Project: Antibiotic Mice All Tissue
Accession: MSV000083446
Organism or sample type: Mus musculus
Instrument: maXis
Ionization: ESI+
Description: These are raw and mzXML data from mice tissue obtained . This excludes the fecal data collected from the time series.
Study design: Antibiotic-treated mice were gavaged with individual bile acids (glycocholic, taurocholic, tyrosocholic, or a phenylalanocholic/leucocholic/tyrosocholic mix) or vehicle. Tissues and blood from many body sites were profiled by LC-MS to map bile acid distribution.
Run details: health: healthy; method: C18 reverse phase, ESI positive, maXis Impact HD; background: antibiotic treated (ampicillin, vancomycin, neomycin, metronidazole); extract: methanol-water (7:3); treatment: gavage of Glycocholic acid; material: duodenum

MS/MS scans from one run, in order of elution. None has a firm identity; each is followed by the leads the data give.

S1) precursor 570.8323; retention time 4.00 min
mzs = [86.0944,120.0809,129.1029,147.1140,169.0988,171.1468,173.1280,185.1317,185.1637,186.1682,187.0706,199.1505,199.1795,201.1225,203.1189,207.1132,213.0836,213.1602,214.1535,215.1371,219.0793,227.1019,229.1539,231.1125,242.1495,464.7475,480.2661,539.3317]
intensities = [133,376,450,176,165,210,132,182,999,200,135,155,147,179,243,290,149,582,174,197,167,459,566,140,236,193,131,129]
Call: No confident match or formula.

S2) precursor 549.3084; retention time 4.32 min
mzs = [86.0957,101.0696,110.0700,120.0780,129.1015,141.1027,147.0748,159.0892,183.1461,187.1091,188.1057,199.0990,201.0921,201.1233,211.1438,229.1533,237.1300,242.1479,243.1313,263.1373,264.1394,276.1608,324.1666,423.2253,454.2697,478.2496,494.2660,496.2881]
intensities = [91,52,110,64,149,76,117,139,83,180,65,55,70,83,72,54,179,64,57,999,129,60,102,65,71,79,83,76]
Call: Small ions: 147.0748 C5H11N2O3+, 101.0696 C4H9N2O+, 86.0957 C5H12N+.

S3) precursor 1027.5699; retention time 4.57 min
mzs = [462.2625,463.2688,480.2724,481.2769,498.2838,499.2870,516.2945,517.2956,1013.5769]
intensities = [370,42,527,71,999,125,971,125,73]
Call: Best ion formula, uncertain: C52H87N2O14S2+. Class: Steroids and steroid derivatives.
